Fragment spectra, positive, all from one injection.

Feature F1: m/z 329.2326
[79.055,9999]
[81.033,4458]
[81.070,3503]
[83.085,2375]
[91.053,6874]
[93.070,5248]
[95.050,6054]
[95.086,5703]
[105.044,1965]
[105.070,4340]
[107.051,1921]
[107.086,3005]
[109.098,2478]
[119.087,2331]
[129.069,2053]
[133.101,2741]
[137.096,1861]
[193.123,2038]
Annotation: Tentative composition C18H33O5+. Elutes at 182 s.
Assigned peaks: m/z 79.055 C6H7+; m/z 81.033 C5H5O+; m/z 81.070 C6H9+; m/z 83.085 C6H11+; m/z 91.053 C7H7+; m/z 93.070 C7H9+; m/z 95.086 C7H11+; m/z 105.070 C8H9+; m/z 107.086 C8H11+; m/z 129.069 C10H9+; m/z 133.101 C10H13+ (C8H20O5 lost); m/z 137.096 C9H13O+ (C9H20O4 lost)

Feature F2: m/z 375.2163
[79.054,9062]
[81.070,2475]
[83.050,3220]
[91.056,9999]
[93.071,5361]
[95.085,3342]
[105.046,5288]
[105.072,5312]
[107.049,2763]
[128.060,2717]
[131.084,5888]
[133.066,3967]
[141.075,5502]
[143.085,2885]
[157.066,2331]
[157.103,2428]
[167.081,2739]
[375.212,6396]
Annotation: By mass alone: 143.085 C11H11+, 131.084 C10H11+, 95.085 C7H11+, 83.050 C5H7O+, 81.070 C6H9+, 79.054 C6H7+. No confident formula. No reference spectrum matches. Elutes at 182 s.

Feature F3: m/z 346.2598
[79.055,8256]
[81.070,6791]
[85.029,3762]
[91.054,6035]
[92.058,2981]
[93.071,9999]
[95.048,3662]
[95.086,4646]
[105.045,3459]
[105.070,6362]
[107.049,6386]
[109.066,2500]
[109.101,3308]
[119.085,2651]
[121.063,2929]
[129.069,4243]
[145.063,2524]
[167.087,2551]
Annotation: By mass alone: 129.069 C10H9+, 119.085 C9H11+, 109.101 C8H13+, 105.070 C8H9+, 95.086 C7H11+, 91.054 C7H7+, 81.070 C6H9+. Often a marker: 91.054 (benzyl or tropylium); isomers are possible. No confident formula. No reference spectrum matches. Elutes at 182 s.

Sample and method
Organism or sample type: Mus musculus
Acquired on: maXis
Health: acute Trypanosoma cruzi infection (Chagas disease)
Material: heart tissue
Dataset: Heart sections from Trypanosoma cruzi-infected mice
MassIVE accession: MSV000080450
